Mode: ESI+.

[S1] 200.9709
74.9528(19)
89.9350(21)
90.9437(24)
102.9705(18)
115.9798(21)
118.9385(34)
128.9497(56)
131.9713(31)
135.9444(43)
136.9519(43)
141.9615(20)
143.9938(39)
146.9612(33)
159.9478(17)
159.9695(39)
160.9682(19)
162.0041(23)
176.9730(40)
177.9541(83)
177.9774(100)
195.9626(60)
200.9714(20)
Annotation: Reads as inorganic or metal-containing ion. (p = 0.80). RT = 14.8 min

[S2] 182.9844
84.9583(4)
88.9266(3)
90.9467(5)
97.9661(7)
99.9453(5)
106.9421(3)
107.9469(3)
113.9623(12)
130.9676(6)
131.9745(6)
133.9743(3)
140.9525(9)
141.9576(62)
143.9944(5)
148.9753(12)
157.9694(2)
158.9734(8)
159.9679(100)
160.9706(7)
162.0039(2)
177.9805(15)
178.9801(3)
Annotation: Reads as inorganic or metal-containing ion. (p = 0.80). RT = 14.9 min

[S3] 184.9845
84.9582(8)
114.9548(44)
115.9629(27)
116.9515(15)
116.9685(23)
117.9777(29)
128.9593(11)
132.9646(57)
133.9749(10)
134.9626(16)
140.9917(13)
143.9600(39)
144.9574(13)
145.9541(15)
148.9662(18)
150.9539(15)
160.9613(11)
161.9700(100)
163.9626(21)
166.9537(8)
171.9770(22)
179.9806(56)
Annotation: Reads as inorganic or metal-containing ion. (p = 0.80). RT = 14.7 min

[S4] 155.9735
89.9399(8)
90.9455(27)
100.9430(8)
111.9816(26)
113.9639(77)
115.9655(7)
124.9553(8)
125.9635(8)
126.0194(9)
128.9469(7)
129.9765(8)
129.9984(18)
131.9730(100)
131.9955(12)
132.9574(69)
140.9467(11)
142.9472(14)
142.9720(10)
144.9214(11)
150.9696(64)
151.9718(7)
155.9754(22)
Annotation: Reads as inorganic or metal-containing ion. (p = 0.80). RT = 14.9 min

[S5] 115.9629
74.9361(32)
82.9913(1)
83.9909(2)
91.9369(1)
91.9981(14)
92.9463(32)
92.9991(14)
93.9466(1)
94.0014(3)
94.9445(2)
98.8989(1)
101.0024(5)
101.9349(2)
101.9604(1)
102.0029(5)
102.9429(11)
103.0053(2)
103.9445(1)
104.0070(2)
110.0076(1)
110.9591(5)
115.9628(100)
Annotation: Reads as inorganic or metal-containing ion. This scan alone may not settle the call. (p = 0.78). RT = 14.7 min

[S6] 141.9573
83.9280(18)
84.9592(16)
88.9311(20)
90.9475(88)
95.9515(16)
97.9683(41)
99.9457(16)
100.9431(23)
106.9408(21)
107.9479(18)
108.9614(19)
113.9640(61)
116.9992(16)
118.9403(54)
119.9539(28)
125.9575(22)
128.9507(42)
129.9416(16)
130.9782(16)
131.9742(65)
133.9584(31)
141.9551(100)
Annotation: Reads as inorganic or metal-containing ion. This scan alone may not settle the call. (p = 0.78). RT = 14.8 min

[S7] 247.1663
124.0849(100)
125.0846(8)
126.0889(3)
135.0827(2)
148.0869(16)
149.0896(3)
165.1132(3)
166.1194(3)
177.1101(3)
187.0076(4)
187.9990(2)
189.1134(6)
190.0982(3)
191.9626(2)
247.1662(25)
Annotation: Composition C12H19N6+; not identified further. This scan alone may not settle the call. Much of the strong signal is not assigned to this ion. RT = 14.6 min

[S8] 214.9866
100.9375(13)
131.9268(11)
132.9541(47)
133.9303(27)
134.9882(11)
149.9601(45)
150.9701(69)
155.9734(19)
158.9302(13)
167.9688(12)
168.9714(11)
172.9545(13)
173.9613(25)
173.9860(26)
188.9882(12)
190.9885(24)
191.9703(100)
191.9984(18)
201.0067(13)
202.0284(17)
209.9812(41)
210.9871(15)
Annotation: Reads as inorganic or metal-containing ion. This scan alone may not settle the call. (p = 0.78). RT = 14.8 min

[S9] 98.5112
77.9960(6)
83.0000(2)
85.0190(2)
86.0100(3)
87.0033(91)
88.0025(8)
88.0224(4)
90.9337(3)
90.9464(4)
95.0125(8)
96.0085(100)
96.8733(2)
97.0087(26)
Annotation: No annotation. RT = 14.8 min

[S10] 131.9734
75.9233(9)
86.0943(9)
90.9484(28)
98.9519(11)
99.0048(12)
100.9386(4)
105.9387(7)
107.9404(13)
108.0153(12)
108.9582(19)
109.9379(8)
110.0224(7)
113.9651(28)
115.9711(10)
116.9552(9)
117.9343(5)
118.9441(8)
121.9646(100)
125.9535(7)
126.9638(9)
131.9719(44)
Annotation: Likely iron adduct ion: FeC2H6NO2+. This scan alone may not settle the call. (p = 0.95). RT = 14.7 min

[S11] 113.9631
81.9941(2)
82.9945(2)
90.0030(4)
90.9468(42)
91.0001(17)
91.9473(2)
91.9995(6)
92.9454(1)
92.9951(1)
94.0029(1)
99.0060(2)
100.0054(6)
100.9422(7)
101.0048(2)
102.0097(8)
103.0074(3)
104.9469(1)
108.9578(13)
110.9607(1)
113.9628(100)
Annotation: Reads as inorganic or metal-containing ion. (p = 0.80). RT = 14.7 min

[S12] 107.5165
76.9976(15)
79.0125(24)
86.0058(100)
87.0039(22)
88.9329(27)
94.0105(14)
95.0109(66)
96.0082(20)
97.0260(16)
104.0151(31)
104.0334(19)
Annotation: No confident match or formula. RT = 14.9 min

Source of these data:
MS platform: maXis 4G
Study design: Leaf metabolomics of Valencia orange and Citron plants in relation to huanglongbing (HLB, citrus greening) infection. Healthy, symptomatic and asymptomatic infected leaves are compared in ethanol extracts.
Run type: blank
Project: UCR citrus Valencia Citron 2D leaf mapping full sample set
